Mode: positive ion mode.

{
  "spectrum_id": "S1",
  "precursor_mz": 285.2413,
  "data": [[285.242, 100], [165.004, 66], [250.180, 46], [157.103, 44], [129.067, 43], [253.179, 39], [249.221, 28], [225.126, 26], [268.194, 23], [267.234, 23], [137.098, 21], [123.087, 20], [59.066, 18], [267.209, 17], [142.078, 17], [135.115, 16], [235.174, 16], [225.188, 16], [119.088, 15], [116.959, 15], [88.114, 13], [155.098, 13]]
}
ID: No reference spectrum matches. Formula: undetermined. Mass differences fit 2 H2O to 249.221. Retention time: 0.8 min.

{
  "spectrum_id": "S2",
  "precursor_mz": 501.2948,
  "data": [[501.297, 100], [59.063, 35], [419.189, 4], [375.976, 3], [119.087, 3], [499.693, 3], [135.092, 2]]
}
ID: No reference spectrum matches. Formula: undetermined. By mass alone: 135.092 C8H11N2+, 119.087 C9H11+. Retention time: 1.2 min.

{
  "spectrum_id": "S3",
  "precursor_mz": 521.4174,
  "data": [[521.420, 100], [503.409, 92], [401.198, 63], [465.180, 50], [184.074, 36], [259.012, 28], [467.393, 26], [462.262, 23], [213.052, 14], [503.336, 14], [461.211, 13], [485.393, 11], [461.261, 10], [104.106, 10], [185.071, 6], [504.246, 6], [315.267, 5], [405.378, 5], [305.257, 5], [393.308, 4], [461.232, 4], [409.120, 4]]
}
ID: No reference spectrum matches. Formula: undetermined. Mass differences fit H2O to 503.409. By mass alone: 104.106 C5H14NO+. Retention time: 1.9 min.

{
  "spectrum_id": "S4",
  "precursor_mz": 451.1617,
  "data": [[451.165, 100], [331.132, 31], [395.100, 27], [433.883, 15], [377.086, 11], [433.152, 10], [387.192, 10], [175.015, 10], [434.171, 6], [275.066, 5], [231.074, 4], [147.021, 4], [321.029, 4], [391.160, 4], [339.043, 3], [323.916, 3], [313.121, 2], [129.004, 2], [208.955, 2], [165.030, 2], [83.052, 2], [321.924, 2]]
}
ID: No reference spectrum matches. Formula: undetermined. Mass differences fit H2O to 433.152, C4H8 to 395.100. Retention time: 0.8 min.

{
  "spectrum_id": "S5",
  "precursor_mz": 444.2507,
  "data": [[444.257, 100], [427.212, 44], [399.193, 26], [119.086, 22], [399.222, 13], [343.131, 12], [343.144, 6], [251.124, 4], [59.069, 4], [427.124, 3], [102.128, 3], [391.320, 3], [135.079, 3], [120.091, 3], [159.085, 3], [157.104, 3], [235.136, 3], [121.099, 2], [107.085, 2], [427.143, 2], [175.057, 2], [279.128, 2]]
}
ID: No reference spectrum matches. Formula: undetermined. Mass differences fit C2H7N to 399.193. By mass alone: 119.086 C9H11+, 102.128 C6H16N+. Retention time: 0.9 min.

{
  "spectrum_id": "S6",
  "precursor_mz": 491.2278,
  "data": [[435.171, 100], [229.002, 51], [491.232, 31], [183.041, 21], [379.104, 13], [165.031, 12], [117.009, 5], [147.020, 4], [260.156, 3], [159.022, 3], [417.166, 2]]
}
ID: Best ion formula, uncertain: C23H41O7P2+. (p = 0.59). Retention time: 1.7 min.
Peak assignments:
- 491.232 C23H41O7P2+ (precursor)
- 435.171 C19H33O7P2+ (C4H8 lost)
- 229.002 C5H11O6P2+
- 165.031 C5H10O4P+

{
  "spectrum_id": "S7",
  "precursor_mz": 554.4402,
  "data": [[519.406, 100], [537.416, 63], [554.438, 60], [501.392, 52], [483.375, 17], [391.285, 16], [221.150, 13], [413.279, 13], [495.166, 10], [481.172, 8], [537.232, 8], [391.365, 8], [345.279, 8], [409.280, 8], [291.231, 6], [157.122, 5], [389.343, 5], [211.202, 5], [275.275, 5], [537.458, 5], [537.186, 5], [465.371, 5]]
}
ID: Best ion formula, uncertain: C32H60NO6+. (p = 0.59). Retention time: 1.2 min.
Peak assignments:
- 554.438 C32H60NO6+ (precursor)
- 537.416 C32H57O6+ (NH3 lost)
- 519.406 C32H55O5+ (H2O + NH3 lost)
- 501.392 C32H53O4+ (2 H2O + NH3 lost)
- 465.371 C32H49O2+ (H11NO4 lost)
- 413.279 C22H39NO6+•
- 389.343 C26H45O2+
- 291.231 C19H31O2+
- 275.275 C20H35+
- 157.122 C9H17O2+
Chance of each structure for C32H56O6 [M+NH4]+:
- 0.06 2,3-bis(2-oxotetradecyl)but-2-enedioic acid, CCCCCCCCCCCCC(=O)CC(C(=O)O)=C(CC(=O)CCCCCCCCCCCC)C(=O)O
- 0.04 CCCCCCC1CC(C2CCC(C(=O)O)C(O)C2)C(CCCCCC)CC1C1CCC(C(=O)O)C(O)C1
- 0.90 not listed

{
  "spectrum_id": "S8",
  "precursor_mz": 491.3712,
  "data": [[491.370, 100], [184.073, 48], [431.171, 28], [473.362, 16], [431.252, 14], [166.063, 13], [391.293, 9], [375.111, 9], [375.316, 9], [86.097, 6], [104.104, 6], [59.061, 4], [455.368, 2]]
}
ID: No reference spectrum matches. Formula: undetermined. Mass differences fit H2O to 473.362. By mass alone: 86.097 C5H12N+, 59.061 C2H7N2+. Retention time: 1.2 min.

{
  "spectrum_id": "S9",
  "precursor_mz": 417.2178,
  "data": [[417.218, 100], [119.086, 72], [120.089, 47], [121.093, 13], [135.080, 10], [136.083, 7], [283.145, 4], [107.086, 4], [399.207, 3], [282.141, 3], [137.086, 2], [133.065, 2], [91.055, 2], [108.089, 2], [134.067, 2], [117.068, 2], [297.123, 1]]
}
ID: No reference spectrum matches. Formula: undetermined. By mass alone: 119.086 C9H11+, 107.086 C8H11+. Retention time: 0.8 min.

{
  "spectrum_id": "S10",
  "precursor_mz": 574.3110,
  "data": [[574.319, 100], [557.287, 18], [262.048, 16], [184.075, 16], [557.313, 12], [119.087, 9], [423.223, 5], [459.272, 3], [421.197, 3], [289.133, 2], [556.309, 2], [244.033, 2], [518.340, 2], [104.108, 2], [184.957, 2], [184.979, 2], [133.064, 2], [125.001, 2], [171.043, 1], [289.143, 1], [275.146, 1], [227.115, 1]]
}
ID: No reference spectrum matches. Formula: undetermined. Mass differences fit NH3 to 557.287. By mass alone: 119.087 C9H11+, 104.108 C5H14NO+. Retention time: 1.6 min.

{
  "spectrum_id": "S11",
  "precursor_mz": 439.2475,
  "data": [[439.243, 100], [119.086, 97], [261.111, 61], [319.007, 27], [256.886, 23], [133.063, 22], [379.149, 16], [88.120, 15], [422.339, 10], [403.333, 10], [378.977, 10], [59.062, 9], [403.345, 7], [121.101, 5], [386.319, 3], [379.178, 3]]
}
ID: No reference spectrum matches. Formula: undetermined. By mass alone: 121.101 C9H13+, 119.086 C9H11+, 59.062 C2H7N2+. Retention time: 1.1 min.

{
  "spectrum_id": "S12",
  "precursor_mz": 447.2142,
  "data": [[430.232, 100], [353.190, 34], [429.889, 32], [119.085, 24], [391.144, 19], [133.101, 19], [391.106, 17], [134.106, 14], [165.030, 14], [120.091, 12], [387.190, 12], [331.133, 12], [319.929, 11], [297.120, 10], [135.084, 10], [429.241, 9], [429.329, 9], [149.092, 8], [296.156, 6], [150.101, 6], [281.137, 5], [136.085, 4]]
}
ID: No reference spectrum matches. Formula: undetermined. By mass alone: 149.092 C5H13N2O3+, 119.085 C9H11+. Retention time: 0.8 min.

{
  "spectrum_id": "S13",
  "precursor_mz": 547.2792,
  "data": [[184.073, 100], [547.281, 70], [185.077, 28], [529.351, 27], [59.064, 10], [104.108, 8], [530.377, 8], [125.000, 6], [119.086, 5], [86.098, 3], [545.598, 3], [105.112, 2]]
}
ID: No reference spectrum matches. Formula: undetermined. By mass alone: 119.086 C9H11+, 104.108 C5H14NO+. Retention time: 1.5 min.

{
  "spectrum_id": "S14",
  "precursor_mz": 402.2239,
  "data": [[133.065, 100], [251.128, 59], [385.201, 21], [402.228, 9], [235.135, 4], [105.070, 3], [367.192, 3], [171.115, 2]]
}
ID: Best ion formula, uncertain: C23H32NO5+. (p = 0.67). Retention time: 0.9 min.
Peak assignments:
- 402.228 C23H32NO5+ (precursor)
- 385.201 C23H29O5+ (NH3 lost)
- 251.128 C14H19O4+
- 235.135 C14H19O3+
- 133.065 C9H9O+

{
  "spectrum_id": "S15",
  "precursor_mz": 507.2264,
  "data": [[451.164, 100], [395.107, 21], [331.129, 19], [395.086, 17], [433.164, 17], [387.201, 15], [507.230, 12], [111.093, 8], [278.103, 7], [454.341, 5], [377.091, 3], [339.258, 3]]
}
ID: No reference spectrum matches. Formula: undetermined. Mass differences fit C4H8 to 451.164. By mass alone: 111.093 C6H11N2+. Retention time: 0.8 min.

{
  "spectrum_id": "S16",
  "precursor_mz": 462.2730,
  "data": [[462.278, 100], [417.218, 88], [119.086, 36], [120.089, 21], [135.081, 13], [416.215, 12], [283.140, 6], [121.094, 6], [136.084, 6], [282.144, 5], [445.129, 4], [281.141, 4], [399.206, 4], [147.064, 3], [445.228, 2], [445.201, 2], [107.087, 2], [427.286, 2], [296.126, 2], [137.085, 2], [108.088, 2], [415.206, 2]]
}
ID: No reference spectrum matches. Formula: undetermined. Mass differences fit C2H7N to 417.218. By mass alone: 119.086 C9H11+. Retention time: 0.8 min.

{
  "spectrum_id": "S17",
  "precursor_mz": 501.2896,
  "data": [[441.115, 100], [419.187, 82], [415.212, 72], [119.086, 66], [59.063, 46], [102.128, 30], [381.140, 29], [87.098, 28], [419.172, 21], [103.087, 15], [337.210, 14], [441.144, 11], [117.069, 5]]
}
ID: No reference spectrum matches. Formula: undetermined. By mass alone: 119.086 C9H11+, 103.087 C4H11N2O+, 102.128 C6H16N+. Retention time: 0.9 min.

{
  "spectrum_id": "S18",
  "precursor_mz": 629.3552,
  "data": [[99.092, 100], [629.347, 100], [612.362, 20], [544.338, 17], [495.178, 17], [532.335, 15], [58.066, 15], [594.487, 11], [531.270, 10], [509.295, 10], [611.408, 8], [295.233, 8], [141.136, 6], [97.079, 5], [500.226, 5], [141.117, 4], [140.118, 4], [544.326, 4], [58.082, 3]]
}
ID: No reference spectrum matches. Formula: undetermined. By mass alone: 99.092 C5H11N2+, 58.066 C3H8N+. Retention time: 2.1 min.

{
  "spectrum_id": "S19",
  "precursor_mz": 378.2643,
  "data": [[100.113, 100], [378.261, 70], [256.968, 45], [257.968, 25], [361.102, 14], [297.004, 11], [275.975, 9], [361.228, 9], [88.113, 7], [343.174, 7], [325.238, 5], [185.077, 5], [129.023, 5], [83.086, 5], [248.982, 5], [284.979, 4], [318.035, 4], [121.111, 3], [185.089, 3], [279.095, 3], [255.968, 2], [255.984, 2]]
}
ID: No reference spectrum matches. Formula: undetermined. By mass alone: 100.113 C6H14N+, 88.113 C5H14N+, 83.086 C6H11+. Retention time: 1.1 min.

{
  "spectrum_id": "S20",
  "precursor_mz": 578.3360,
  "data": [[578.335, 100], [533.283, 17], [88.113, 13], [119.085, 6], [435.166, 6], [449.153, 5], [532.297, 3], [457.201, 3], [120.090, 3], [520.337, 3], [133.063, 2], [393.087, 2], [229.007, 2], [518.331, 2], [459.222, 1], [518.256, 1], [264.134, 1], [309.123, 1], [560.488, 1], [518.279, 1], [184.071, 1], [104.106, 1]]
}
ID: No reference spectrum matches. Formula: undetermined. Mass differences fit C2H6O to 532.297. By mass alone: 104.106 C5H14NO+, 88.113 C5H14N+. Retention time: 2.0 min.

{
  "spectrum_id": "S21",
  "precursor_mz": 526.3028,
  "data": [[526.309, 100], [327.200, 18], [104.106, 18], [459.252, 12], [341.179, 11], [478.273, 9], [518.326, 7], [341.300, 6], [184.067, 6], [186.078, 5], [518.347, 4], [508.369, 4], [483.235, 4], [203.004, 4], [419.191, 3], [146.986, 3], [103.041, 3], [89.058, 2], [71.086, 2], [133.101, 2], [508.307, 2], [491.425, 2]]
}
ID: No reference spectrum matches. Formula: undetermined. By mass alone: 133.101 C10H13+, 71.086 C5H11+. Retention time: 1.7 min.

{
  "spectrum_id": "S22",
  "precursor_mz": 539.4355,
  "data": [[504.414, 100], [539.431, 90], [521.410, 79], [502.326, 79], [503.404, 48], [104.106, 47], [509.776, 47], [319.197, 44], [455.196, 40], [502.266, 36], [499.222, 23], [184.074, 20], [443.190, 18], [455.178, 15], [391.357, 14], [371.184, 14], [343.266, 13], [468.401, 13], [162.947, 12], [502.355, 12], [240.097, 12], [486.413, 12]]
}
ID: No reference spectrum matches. Formula: undetermined. By mass alone: 104.106 C5H14NO+. Often a marker: 104.106 (choline); isomers are possible. Retention time: 1.3 min.

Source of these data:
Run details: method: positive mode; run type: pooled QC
Study: Metabolomics Workbench ST000674 - GNPS - Bmal1-ethanol based diet and liver injury
Keywords: Metabolomics Workbench, ST000674, MS analysis
